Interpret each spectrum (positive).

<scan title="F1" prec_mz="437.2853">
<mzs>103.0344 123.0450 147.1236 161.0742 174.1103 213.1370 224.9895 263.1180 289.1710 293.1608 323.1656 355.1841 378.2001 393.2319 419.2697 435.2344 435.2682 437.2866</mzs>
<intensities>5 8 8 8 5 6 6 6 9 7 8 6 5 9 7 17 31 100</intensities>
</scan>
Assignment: Fragments with one fitting formula: 147.1236 C5H15N4O+, 123.0450 C7H7O2+. No confident formula. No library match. Retention time: 3.9 min.

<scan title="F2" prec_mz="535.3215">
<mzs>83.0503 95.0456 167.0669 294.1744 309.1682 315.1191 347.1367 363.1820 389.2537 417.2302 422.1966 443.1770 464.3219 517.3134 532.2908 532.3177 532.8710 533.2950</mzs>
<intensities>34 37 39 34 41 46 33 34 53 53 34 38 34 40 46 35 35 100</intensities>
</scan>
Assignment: Neutral losses: H2O to 517.3134. Fragments with one fitting formula: 83.0503 C5H7O+. No confident formula. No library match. Retention time: 4.4 min.

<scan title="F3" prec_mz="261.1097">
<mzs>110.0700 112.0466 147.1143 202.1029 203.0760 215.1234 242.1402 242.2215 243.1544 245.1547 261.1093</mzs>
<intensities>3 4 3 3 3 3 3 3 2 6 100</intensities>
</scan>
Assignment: Tentative composition C13H18NaO4+. A better scan would help confirm this. Retention time: 4.1 min.

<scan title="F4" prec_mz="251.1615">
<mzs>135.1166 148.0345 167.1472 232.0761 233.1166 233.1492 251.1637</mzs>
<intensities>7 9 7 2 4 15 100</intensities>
<assignment>"C10H15+ (C3H9NaO3 lost)" "" "" "" "" "C13H22NaO2+ (H2O lost)" "precursor"</assignment>
</scan>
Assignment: Tentative composition C13H24NaO3+. Retention time: 3.9 min.
Ranked candidates for C13H24O3 [M+Na]+: 12-keto tridecanoic acid, CC(=O)CCCCCCCCCCC(=O)O, p=12% | CCCC1OC(CCC)C2CCCOC2O1, p=5% | something else, p=83%

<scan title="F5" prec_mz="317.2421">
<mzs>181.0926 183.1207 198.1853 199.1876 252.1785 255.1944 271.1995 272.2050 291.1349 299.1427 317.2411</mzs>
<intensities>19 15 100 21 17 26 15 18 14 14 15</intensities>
<assignment>"" "" "C12H24NO+ from *CCNC(=O)CCCCCCCCC" "" "" "C15H27O3+ (CH6N2O lost)" "C14H27N2O3+ (C2H6O lost)" "" "" "" "precursor"</assignment>
</scan>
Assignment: [M+H]+ of C16H32N2O4, probably 2-[2-(decanoylamino)ethyl-(2-hydroxyethyl)amino]acetic acid, CCCCCCCCCC(=O)NCCN(CCO)CC(=O)O. A better scan would help confirm this. Retention time: 3.9 min.
Ranked candidates for C16H32N2O4 [M+H]+: 2-[2-(decanoylamino)ethyl-(2-hydroxyethyl)amino]acetic acid, CCCCCCCCCC(=O)NCCN(CCO)CC(=O)O, p=72% | something else, p=28%

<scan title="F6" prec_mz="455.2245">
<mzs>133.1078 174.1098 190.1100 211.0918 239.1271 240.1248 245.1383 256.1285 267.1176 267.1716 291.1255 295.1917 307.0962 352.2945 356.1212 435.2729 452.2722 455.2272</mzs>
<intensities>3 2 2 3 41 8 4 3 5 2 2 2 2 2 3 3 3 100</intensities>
<assignment>"" "" "" "" "" "" "C12H21O5+" "" "" "" "" "C17H27O4+ (C4H9NaO5 lost)" "" "" "" "" "" "precursor"</assignment>
</scan>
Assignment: Tentative composition C21H36NaO9+. Retention time: 4.3 min.

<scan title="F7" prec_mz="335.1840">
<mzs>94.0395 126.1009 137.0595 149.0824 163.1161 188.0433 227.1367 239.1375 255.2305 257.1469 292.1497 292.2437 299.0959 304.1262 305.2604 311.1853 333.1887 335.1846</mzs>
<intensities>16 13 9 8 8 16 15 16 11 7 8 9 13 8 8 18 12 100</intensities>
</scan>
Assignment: Tentative composition C17H28NaO5+. A better scan would help confirm this. Retention time: 3.8 min.

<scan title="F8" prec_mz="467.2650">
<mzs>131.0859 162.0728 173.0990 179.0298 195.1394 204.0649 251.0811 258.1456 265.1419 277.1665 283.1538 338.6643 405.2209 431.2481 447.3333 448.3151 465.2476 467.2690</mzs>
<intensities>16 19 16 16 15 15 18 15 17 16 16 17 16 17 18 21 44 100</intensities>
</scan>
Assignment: Fragments with one fitting formula: 131.0859 C10H11+. No confident formula. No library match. Retention time: 3.9 min.

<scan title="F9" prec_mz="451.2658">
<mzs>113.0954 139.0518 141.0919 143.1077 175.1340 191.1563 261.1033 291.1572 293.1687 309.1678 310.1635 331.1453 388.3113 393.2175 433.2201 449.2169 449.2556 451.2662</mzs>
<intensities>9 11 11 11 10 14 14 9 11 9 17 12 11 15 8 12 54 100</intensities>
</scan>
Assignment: Fragments with one fitting formula: 143.1077 C8H15O2+, 141.0919 C8H13O2+. No confident formula. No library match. Retention time: 4.0 min.

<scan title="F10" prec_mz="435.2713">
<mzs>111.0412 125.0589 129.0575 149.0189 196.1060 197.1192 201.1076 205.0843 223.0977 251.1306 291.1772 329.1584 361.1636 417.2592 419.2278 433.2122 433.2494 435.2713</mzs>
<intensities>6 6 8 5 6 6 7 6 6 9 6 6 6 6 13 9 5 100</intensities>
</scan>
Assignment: Neutral losses: H2O to 417.2592. No confident formula. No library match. Retention time: 4.1 min.

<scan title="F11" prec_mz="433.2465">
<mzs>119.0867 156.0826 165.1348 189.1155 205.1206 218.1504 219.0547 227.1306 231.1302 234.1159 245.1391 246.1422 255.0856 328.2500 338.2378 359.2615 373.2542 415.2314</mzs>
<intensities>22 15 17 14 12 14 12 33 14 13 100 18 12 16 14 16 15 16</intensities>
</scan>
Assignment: Fragments with one fitting formula: 119.0867 C9H11+. No confident formula. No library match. Retention time: 4.3 min.

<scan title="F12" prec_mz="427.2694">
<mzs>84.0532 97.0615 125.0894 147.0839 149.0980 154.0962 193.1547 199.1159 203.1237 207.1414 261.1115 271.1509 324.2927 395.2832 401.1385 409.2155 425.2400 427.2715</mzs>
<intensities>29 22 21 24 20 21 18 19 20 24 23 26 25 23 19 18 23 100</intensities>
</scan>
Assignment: No confident formula. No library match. Retention time: 4.0 min.

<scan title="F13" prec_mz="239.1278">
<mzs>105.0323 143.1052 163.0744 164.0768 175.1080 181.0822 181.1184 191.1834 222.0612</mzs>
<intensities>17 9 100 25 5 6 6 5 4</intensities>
<assignment>"C7H5O+ (C6H14O3 lost)" "C8H15O2+ (C5H4O2 lost)" "C10H11O2+ (C3H8O2 lost)" "" "" "" "" "" ""</assignment>
</scan>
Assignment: Ion C13H19O4+, likely [M+H]+ of C13H18O4; structure open. A better scan would help confirm this. Retention time: 4.1 min.
Ranked candidates for C13H18O4 [M+H]+: 1-(2-hydroxypropoxy)propan-2-yl benzoate, CC(O)COCC(C)OC(=O)c1ccccc1, p=17% | 1-(1-hydroxypropan-2-yloxy)propan-2-yl benzoate, CC(CO)OCC(C)OC(=O)c1ccccc1, p=8% | 2-(2-hydroxypropoxy)propyl benzoate, CC(O)COC(C)COC(=O)c1ccccc1, p=8% | 3-(3-hydroxypropoxy)propyl benzoate, O=C(OCCCOCCCO)c1ccccc1, p=5% | 2-(1-hydroxypropan-2-yloxy)propyl benzoate, CC(CO)OC(C)COC(=O)c1ccccc1, p=4% | something else, p=58%

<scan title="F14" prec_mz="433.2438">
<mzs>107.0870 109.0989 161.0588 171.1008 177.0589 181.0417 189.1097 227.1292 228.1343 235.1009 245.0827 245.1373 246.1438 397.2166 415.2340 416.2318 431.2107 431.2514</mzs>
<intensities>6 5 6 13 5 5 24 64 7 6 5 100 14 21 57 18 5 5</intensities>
<assignment>"" "" "C10H9O2+" "C9H15O3+" "" "" "" "C12H19O4+" "" "" "" "C12H21O5+ (C9H16O4 lost)" "" "" "C21H35O8+ (H2O lost)" "" "" ""</assignment>
</scan>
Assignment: Tentative composition C21H37O9+. Retention time: 4.3 min.

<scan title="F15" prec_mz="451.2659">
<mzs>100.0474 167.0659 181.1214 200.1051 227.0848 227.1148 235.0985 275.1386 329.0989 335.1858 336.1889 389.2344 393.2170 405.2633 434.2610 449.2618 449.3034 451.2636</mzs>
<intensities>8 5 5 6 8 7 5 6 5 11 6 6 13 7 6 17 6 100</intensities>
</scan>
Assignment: Neutral losses: CH2O2 to 405.2633. No confident formula. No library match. Retention time: 4.0 min.

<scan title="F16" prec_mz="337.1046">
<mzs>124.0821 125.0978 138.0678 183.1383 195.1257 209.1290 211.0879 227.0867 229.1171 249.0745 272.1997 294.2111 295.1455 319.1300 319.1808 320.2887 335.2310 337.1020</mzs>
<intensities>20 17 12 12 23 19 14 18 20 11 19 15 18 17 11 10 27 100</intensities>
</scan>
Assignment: Tentative composition C18H18NaO5+. Another ion of the same compound would help confirm this. Retention time: 4.2 min.

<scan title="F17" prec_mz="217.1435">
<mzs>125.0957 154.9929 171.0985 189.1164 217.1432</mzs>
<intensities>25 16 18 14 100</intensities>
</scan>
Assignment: Ion C11H21O4+, likely [M+H]+ of C11H20O4; structure open. Retention time: 4.3 min.

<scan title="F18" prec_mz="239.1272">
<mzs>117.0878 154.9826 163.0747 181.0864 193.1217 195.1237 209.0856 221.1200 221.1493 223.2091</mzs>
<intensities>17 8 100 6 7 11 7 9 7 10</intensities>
<assignment>"" "" "C10H11O2+ (C3H8O2 lost)" "C10H13O3+ (C3H6O lost)" "C12H17O2+ (CH2O2 lost)" "" "" "" "" ""</assignment>
</scan>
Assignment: Ion C13H19O4+, likely [M+H]+ of C13H18O4; structure open. Retention time: 4.1 min.

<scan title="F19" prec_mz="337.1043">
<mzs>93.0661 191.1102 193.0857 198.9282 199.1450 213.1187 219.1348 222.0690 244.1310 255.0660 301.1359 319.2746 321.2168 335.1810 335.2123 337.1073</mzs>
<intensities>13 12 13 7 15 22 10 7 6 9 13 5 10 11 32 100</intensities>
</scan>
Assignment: Tentative composition C18H18NaO5+. Another ion of the same compound would help confirm this. Retention time: 4.2 min.

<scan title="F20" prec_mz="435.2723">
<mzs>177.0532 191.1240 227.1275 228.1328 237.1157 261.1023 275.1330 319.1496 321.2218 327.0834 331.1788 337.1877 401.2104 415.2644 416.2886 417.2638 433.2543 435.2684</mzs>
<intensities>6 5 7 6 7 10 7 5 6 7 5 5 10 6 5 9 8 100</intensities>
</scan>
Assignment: Neutral losses: H2O to 417.2638, HF to 415.2644. No confident formula. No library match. Retention time: 4.0 min.

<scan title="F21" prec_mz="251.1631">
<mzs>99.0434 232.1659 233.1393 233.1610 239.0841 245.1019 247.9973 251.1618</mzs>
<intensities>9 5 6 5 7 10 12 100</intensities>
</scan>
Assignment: Tentative composition C15H23O3+. A better scan would help confirm this. Retention time: 4.0 min.

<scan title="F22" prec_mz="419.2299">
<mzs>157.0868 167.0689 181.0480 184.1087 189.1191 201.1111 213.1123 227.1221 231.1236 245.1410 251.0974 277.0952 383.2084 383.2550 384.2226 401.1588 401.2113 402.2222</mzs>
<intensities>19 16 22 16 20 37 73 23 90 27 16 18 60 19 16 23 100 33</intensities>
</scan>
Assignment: Neutral losses: HCl to 383.2550, 2 H2O to 383.2084. No confident formula. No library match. Retention time: 4.1 min.

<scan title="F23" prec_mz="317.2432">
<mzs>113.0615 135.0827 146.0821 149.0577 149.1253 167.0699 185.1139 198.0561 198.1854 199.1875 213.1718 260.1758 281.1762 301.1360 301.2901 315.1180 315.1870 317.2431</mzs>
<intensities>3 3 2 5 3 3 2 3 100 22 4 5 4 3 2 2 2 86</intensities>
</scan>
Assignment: Formula candidates: C16H33N2O4+, score 0.23. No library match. Retention time: 3.9 min.

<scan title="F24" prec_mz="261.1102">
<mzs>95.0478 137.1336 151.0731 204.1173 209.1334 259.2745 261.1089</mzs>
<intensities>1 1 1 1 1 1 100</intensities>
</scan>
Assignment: Tentative composition C13H18NaO4+. A better scan would help confirm this. Retention time: 4.1 min.

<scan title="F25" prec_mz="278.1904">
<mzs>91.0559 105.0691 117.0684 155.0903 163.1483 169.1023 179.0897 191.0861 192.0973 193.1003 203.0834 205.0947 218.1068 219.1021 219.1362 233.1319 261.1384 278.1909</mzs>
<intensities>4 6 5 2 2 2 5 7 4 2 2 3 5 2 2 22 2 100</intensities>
<assignment>"" "C8H9+ (C12H15N lost)" "" "" "C12H19+ (C8H5N lost)" "C13H13+ (C7H11N lost)" "" "C15H11+ (C5H13N lost)" "" "" "" "" "" "" "" "C18H17+ (C2H7N lost)" "" "precursor"</assignment>
</scan>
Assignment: Composition C20H24N+; not identified further. A better scan would help confirm this. Retention time: 4.1 min.

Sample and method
Organism: Homo sapiens
MS platform: maXis
Study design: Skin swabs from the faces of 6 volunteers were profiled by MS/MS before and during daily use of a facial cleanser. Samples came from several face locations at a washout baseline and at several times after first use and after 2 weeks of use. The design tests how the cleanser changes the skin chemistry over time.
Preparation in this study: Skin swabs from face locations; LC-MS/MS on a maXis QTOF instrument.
This injection: material: facial skin swab; time: day 14, 88 hours after use; treatment: Colgate facial cleanser
Project: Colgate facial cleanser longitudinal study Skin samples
Keywords: Facial cleanser, skin, temporal
